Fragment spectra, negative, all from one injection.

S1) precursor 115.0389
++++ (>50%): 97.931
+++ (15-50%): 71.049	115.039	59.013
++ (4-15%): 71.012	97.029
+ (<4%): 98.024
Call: C5H7O3-; most likely C5H8O3 as [M-H]-. No structure assigned.

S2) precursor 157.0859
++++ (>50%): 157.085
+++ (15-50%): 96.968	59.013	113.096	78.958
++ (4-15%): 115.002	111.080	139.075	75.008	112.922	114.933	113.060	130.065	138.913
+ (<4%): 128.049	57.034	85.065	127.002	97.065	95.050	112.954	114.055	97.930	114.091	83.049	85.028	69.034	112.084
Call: The ion is C8H13O3-.

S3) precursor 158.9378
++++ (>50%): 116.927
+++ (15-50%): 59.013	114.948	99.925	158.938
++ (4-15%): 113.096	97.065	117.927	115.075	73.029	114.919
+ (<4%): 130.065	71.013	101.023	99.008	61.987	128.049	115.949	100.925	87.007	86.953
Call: Likely iron adduct ion: FeC3H3O4-. Estimated probability 0.95.

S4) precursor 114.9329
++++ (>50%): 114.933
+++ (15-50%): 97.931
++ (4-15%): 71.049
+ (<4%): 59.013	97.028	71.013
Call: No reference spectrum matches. Formula: undetermined.

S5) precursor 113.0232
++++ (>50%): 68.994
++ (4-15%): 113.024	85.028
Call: C5H5O3-; most likely C5H6O3 as [M-H]-. No structure assigned. Much of the strong signal is not assigned to this ion.

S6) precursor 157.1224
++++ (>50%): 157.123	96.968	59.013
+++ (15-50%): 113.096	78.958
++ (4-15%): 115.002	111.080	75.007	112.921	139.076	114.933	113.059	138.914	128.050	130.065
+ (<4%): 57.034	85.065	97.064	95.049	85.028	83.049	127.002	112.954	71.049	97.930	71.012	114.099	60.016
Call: C9H17O2-; most likely C9H18O2 as [M-H]-. No structure assigned.

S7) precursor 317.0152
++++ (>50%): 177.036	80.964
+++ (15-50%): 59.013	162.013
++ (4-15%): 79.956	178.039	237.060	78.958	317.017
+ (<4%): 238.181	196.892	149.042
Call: C12H13O6S2-; most likely C12H14O6S2 as [M-H]-. No structure assigned. Estimated probability 0.84.
Fragment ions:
- 59.013: C2H3O2-
- 80.964: HO3S-
- 162.013: C9H6OS-•
- 177.036: C10H9OS-

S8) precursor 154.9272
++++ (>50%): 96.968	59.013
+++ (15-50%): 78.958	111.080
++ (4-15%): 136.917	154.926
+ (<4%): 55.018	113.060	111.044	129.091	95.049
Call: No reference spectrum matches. Formula: undetermined. Mass differences fit H2O to 136.917.

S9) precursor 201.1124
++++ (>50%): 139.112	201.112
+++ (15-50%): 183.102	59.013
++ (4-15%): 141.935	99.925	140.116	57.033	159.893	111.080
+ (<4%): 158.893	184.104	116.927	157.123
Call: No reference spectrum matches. Formula: undetermined. Low-mass fragments fit 59.013 C2H3O2-, 57.033 C3H5O-.

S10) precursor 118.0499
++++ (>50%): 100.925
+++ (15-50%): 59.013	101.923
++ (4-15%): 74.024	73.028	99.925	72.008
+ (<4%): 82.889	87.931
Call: C4H8NO3-; most likely C4H9NO3 as [M-H]-. No structure assigned.

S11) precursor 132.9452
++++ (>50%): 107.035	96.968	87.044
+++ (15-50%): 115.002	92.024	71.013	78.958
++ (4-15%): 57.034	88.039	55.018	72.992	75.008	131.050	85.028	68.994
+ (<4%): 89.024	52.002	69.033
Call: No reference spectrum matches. Formula: undetermined. Mass differences fit HCl to 96.968.

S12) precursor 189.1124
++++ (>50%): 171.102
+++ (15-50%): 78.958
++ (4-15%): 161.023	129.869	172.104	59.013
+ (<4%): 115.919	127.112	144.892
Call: Ion formula probably C9H17O4-. This ion alone may not settle the call.

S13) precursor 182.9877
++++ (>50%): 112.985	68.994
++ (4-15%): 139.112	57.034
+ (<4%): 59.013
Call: The ion is C3HF6O2-. This scan alone may not settle the call. Estimated probability 0.92.
Fragment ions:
- 68.994: CF3-
- 112.985: C2F3O2- loss of CHF3

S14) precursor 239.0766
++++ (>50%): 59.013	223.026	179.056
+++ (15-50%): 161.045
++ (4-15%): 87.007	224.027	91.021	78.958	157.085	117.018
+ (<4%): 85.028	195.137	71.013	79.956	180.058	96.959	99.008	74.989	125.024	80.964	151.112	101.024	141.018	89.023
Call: The ion is C8H15O8-.

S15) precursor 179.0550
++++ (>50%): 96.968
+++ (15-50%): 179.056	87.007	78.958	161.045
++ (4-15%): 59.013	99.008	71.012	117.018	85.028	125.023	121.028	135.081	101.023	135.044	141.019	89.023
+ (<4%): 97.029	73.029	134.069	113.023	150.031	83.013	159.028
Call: The ion is C6H11O6-. Much of the strong signal is not assigned to this ion.

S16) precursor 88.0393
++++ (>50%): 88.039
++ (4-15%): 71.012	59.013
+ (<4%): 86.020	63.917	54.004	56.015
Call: C3H6NO2-; most likely C3H7NO2 as [M-H]-. No structure assigned. Estimated probability 0.86.
Fragment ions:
- 59.013: C2H3O2- loss of CH3N
- 71.012: C3H3O2- loss of NH3
- 88.039: C3H6NO2- (precursor)

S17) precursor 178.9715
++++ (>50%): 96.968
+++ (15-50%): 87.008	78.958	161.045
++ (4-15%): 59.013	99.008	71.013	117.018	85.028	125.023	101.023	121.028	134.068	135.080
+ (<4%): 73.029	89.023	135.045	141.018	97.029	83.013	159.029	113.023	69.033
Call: Likely salt cluster ion: C2H5O6PNa-. Estimated probability 0.95.

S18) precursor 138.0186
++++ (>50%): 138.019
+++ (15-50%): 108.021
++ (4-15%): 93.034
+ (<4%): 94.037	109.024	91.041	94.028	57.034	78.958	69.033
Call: The ion is C6H4NO3-. This scan alone may not settle the call.

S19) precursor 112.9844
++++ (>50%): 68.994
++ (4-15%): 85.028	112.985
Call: [M-H]- of C2HF3O2, probably Trifluoroacetic acid, O=C(O)C(F)(F)F. Estimated probability 0.82.
Fragment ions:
- 68.994: CF3- loss of CO2
- 112.985: C2F3O2- (precursor)
Chance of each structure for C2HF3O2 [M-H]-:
- Trifluoroacetic acid, O=C(O)C(F)(F)F 82%
- something else 18%

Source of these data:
Species named by the depositors: Rattus norvegicus
Mass spectrometer: Thermo Q Exactive HF-X Orbitrap
Preparation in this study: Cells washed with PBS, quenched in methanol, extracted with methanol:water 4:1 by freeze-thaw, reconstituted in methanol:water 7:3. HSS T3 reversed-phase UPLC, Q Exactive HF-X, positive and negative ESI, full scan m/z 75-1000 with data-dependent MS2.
Method: negative ion mode, reversed phase HSS T3
This injection: material: Rat H9C2 cell line; chromatography: Reversed phase; ACQUITY UPLC HSS T3 (100 x 2.1mm,1.8um)
Title: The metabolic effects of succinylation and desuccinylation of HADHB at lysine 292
